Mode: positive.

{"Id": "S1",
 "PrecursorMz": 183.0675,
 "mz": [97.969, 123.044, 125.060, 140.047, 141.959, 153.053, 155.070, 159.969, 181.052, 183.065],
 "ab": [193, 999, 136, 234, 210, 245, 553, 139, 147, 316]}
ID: Tentative composition C9H11O4+. RT 155 s.
Chance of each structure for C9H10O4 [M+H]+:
- Syringaldehyde, COc1cc(C=O)cc(OC)c1O, p=0.26
- something else, p=0.74

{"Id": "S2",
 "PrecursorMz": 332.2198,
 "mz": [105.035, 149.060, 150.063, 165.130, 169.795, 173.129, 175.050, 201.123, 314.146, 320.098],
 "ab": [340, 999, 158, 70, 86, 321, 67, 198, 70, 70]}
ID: Tentative composition C15H30N3O5+. The call may need more than this one scan. RT 155 s.

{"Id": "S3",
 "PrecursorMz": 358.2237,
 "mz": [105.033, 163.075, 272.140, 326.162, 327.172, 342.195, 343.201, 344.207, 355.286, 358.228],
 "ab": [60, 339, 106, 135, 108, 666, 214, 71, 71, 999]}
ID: Tentative composition C24H28N3+. A better scan would help confirm this. RT 290 s.

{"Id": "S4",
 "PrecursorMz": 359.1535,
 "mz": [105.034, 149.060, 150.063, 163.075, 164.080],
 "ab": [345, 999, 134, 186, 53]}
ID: Likely Triethylene glycol dibenzoate, O=C(OCCOCCOCCOC(=O)c1ccccc1)c1ccccc1 (C20H22O6, [M+H]+). RT 324 s.
Chance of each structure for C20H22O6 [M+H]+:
- Triethylene glycol dibenzoate, O=C(OCCOCCOCCOC(=O)c1ccccc1)c1ccccc1, p=0.86
- something else, p=0.14

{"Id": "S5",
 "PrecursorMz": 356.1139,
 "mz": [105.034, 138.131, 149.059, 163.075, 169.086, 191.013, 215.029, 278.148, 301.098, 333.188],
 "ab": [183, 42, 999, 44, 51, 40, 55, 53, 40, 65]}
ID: Tentative composition C19H18NO6+. RT 325 s.

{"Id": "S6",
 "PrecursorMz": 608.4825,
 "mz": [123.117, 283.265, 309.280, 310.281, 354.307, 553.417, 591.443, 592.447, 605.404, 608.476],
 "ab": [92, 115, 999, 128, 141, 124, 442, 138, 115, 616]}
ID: Tentative composition C34H67NNaO6+. Another ion of the same compound would help confirm this. RT 465 s.

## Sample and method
Sample origin: Homo sapiens
MS platform: maXis
Study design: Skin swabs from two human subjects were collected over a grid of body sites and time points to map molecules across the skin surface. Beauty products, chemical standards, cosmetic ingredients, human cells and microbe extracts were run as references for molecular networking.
Material: skin swab
Dataset: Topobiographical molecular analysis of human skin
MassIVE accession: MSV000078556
